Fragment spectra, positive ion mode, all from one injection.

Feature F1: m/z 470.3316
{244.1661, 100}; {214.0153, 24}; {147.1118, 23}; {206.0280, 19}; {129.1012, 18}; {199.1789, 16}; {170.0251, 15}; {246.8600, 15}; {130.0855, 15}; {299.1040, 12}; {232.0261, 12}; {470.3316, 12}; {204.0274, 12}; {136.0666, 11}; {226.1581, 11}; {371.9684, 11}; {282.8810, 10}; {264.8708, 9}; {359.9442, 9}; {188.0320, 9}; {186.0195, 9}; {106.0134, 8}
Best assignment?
Small ions: 147.1118 C6H15N2O2+. RT 1.1 min.

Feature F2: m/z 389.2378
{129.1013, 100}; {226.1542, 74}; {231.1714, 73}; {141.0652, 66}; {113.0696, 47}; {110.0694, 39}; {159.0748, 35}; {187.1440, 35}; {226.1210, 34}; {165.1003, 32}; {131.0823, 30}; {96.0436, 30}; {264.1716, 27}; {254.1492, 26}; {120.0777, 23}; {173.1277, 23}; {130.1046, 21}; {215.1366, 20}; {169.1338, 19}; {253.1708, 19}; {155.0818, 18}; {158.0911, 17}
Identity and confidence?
Ion formula probably C17H33N4O6+. This spectrum alone may not be enough to confirm it. RT 2.3 min.
Peak assignments: 96.0436 C5H6NO+ | 113.0696 C5H9N2O+ | 129.1013 C6H13N2O+ | 131.0823 C5H11N2O2+ | 141.0652 C6H9N2O2+ | 155.0818 C7H11N2O2+ | 158.0911 C6H12N3O2+ | 169.1338 C9H17N2O+ | 173.1277 C8H17N2O2+ | 187.1440 C9H19N2O2+ | 226.1210 C15H16NO+ | 226.1542 C11H20N3O2+ | 231.1714 C11H23N2O3+ | 254.1492 C12H20N3O3+

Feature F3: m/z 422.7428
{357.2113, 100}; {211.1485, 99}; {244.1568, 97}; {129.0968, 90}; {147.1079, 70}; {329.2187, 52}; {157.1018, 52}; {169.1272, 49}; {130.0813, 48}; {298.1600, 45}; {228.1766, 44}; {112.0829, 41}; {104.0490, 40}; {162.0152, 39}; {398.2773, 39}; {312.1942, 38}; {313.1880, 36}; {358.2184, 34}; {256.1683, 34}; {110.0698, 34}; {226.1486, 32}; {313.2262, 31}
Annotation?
Small ions: 157.1018 C12H13+, 104.0490 C7H6N+. RT 2.3 min.

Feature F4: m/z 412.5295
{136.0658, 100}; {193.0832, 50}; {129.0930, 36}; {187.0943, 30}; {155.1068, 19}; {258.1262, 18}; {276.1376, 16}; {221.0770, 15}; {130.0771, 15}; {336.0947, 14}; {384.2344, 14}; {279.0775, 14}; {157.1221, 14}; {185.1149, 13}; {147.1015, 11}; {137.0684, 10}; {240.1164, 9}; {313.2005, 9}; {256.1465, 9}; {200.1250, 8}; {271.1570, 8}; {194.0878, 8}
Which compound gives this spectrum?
Small ions: 155.1068 C9H15O2+. RT 2.3 min.

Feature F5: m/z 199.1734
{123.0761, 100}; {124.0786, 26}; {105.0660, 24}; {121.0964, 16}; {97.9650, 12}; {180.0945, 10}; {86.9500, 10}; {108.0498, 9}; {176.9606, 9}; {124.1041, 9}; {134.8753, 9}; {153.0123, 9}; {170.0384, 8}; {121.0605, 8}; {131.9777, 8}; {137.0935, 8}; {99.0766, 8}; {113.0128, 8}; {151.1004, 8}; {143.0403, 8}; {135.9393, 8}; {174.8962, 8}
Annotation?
No confident match or formula. RT 2.5 min.

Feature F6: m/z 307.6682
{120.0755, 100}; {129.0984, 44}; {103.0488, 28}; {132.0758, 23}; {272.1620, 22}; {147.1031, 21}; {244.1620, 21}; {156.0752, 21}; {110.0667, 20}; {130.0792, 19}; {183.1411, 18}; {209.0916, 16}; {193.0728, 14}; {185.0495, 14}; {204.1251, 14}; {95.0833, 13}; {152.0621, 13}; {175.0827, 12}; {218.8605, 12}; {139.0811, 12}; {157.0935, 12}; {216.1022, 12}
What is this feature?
Small ions: 103.0488 C3H7N2O2+. RT 2.5 min.

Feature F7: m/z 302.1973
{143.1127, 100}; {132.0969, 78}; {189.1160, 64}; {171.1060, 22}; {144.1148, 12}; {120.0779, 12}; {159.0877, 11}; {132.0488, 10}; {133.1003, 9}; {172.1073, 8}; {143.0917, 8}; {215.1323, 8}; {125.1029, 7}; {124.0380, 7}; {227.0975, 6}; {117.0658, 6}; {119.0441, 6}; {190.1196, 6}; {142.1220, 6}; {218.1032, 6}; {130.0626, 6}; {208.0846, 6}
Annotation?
Small ions: 143.0917 C5H11N4O+. RT 2.6 min.

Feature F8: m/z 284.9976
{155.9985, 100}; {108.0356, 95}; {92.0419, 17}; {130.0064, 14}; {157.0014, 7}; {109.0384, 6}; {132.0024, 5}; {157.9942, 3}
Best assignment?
Tentative formulas, best first: C10H6FN2O5S+, score 0.63. Top candidate: [M+H]+ of C10H5FN2O5S. RT 2.7 min.

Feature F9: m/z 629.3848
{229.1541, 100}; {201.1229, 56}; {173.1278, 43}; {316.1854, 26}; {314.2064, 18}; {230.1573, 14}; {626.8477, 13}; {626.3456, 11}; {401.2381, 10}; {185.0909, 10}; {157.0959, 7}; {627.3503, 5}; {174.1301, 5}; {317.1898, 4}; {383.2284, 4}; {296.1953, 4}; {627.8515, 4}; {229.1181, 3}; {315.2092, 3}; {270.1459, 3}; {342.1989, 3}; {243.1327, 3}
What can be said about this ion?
C29H53N6O9+; most likely C29H52N6O9 as [M+H]+. No structure assigned. RT 2.9 min.
Peak assignments: 157.0959 C7H13N2O2+ | 173.1278 C8H17N2O2+ | 185.0909 C8H13N2O3+ | 201.1229 C9H17N2O3+ | 229.1541 C11H21N2O3+ | 314.2064 C15H28N3O4+ | 316.1854 C14H26N3O5+ | 401.2381 C18H33N4O6+

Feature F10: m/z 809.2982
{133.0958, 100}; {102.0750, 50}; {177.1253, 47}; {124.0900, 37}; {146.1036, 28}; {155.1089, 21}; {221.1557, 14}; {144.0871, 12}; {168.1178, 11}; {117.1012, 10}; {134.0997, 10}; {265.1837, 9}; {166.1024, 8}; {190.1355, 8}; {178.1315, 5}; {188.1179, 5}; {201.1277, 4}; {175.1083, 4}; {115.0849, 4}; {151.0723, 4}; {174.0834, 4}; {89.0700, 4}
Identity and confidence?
Small ions: 133.0958 C5H13N2O2+, 117.1012 C5H13N2O+. RT 3.3 min.

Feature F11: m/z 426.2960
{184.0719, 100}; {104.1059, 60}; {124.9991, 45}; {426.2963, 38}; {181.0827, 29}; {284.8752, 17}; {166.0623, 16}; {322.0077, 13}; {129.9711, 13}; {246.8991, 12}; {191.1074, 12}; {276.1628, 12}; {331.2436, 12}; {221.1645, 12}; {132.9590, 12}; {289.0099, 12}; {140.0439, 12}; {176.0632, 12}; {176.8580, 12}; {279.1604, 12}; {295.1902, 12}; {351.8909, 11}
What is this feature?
A weak lead: LPC O-12:0, C20H44NO6P, [M+H]+. RT 4.3 min.

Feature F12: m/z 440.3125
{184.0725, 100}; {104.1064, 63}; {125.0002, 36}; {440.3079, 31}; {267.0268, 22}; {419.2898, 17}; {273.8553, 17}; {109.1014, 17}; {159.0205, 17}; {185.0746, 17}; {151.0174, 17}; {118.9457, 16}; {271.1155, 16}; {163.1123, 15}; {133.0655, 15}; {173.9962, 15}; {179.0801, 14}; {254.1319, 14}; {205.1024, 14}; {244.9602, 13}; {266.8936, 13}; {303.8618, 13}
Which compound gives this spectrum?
A weak lead: LPC O-13:0, C21H46NO6P, [M+H]+. RT 4.8 min.

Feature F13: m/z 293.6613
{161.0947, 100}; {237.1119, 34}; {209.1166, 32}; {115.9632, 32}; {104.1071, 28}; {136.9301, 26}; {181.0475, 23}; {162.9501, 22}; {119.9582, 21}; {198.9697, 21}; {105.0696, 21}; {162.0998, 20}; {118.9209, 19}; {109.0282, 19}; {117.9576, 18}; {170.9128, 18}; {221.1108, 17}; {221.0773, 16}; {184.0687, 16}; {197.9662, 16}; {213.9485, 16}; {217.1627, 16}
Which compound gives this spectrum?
No confident match or formula. RT 6.5 min.

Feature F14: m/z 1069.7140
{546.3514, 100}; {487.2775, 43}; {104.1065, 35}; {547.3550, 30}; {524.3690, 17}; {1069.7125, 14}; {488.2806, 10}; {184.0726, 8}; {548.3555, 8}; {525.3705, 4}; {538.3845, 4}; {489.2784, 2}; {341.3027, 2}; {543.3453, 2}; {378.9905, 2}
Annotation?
The ion is C52H108N2NaO14P2+. Some main peaks are unassigned, so the spectrum may be mixed. RT 6.8 min.

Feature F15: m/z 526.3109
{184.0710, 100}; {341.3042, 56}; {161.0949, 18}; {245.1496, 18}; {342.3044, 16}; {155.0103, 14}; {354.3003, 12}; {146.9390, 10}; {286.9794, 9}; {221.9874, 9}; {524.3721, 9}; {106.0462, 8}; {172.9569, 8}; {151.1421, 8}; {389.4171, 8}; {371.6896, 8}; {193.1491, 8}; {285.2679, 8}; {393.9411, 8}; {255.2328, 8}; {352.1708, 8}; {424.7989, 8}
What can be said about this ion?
Ion formula probably C24H49NO9P+. RT 7.6 min.

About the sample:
Sample origin: Homo sapiens
Mass spectrometer: maXis
Sample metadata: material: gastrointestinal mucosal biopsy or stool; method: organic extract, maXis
Dataset: Human dataset
MassIVE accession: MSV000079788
